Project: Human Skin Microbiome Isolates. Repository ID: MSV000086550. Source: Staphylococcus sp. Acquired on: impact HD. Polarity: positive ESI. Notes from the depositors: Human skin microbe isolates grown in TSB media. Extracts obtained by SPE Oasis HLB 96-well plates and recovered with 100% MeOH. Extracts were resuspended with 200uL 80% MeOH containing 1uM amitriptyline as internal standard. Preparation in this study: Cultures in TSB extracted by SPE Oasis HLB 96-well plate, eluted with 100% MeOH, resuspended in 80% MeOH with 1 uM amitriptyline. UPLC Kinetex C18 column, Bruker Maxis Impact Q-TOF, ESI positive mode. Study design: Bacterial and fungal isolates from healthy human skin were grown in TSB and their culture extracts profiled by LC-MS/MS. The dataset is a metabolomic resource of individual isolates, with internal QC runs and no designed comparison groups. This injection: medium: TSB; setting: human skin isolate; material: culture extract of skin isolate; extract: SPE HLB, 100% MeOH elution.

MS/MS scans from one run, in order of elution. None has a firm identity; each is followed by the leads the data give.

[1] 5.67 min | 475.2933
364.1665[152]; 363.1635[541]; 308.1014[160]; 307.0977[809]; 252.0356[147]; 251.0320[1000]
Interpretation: Ion formula probably C26H35N8O+. This ion alone may not settle the call. Much of the strong signal is not assigned to this ion.

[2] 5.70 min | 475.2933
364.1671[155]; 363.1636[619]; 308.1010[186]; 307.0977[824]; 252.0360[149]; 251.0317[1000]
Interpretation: Ion formula probably C26H35N8O+. This ion alone may not settle the call. Much of the strong signal is not assigned to this ion.

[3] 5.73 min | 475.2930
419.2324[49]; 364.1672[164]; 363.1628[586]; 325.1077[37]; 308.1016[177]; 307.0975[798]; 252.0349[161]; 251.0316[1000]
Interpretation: Ion formula probably C26H35N8O+. This ion alone may not settle the call. Much of the strong signal is not assigned to this ion.

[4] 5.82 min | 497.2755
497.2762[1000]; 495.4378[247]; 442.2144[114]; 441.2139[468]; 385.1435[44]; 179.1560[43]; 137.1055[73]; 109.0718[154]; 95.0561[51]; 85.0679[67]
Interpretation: Ion formula probably C27H37N4O5+. A better scan would help confirm this. Estimated probability 0.70.
Peak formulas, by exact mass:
- 497.2762: C27H37N4O5+ precursor
- 441.2139: C23H29N4O5+ (C4H8 lost)

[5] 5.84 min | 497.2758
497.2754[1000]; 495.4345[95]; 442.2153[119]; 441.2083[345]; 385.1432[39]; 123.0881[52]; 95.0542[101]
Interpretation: Ion formula probably C27H37N4O5+. A better scan would help confirm this.

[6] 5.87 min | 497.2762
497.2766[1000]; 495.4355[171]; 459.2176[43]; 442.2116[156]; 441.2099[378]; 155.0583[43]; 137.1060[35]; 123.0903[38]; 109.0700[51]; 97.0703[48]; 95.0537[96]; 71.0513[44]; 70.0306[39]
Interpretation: Ion formula probably C27H37N4O5+. A better scan would help confirm this.

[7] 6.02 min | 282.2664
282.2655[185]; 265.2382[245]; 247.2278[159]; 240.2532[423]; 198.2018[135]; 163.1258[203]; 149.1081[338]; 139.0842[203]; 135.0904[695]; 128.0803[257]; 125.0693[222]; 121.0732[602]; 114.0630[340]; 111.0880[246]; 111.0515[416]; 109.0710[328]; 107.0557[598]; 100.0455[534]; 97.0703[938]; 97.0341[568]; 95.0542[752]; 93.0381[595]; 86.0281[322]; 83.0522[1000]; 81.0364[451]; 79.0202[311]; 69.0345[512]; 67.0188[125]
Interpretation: Precursor loses NH3 to 265.2382, H2O + NH3 to 247.2278.

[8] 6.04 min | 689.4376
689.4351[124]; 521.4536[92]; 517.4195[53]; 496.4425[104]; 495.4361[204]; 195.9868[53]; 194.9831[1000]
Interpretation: Ion formula C34H67NaO10P+; adduct and structure open. This ion alone may not settle the call.

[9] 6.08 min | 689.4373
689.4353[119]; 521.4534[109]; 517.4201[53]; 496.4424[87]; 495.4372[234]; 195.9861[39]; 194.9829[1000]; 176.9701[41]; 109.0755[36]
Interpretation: Ion formula C34H67NaO10P+; adduct and structure open. This ion alone may not settle the call.

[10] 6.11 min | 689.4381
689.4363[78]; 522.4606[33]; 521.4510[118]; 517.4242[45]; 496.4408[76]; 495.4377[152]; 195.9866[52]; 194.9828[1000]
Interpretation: Ion formula C34H67NaO10P+; adduct and structure open. This ion alone may not settle the call.

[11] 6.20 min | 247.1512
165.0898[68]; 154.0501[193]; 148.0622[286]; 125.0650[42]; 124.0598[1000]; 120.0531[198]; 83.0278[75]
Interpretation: No annotation.

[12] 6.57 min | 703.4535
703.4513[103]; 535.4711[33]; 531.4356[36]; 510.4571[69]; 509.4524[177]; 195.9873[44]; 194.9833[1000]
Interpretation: Ion formula probably C35H69NaO10P+.
Peak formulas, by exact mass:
- 703.4513: C35H69NaO10P+ precursor
- 509.4524: C30H62NaO4+ (C5H7O6P lost)

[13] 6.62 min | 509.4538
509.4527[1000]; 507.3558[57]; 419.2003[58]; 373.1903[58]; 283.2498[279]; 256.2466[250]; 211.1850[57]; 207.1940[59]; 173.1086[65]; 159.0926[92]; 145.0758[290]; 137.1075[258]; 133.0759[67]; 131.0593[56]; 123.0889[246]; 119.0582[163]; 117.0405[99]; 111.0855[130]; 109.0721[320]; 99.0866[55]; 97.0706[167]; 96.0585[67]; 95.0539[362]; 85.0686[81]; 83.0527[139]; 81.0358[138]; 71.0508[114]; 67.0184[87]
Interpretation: Fragments with one fitting formula: 145.0758 C9H9N2+, 137.1075 C8H13N2+, 133.0759 C8H9N2+.

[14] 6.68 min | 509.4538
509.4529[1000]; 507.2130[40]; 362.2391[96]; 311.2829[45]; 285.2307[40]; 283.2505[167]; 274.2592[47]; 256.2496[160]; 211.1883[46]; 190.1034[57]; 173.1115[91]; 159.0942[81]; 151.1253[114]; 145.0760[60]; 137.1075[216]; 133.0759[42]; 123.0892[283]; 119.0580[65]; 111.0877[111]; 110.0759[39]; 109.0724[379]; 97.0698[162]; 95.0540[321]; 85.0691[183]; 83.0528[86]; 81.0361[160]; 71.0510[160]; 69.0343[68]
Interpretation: Fragments with one fitting formula: 145.0760 C9H9N2+, 137.1075 C8H13N2+, 133.0759 C8H9N2+.

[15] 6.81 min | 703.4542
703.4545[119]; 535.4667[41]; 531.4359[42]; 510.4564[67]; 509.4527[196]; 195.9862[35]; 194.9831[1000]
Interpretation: Ion formula probably C35H69NaO10P+. This ion alone may not settle the call.

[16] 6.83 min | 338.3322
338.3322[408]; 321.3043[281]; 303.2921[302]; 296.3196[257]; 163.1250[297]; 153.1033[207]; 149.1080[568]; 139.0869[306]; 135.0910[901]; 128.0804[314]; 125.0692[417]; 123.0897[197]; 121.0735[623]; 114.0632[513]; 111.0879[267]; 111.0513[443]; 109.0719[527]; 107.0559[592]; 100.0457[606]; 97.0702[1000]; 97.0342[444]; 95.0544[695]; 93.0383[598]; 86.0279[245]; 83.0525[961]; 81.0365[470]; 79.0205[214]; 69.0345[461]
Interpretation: Precursor loses NH3 to 321.3043.

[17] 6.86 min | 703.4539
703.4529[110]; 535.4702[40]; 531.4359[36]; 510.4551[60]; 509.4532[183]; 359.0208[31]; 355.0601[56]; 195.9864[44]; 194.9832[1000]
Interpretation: Ion formula probably C35H69NaO10P+.
Peak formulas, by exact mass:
- 703.4529: C35H69NaO10P+ precursor
- 535.4702: C32H64NaO4+ (C3H5O6P lost)
- 509.4532: C30H62NaO4+ (C5H7O6P lost)

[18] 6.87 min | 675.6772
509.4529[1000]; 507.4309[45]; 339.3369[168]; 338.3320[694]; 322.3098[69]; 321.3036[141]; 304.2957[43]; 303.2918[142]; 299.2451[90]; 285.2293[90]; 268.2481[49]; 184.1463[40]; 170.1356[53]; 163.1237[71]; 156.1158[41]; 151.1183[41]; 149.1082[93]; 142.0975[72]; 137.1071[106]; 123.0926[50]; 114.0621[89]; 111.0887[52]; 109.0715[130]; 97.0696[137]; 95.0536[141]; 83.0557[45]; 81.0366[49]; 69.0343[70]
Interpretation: Fragments with one fitting formula: 142.0975 C6H12N3O+, 137.1071 C8H13N2+.

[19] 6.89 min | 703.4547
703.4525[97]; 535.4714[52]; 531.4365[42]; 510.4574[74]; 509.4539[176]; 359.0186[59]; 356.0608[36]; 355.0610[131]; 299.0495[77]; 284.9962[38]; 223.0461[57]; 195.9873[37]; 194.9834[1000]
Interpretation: Ion formula probably C35H69NaO10P+.
Peak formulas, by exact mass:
- 703.4525: C35H69NaO10P+ precursor
- 509.4539: C30H62NaO4+ (C5H7O6P lost)
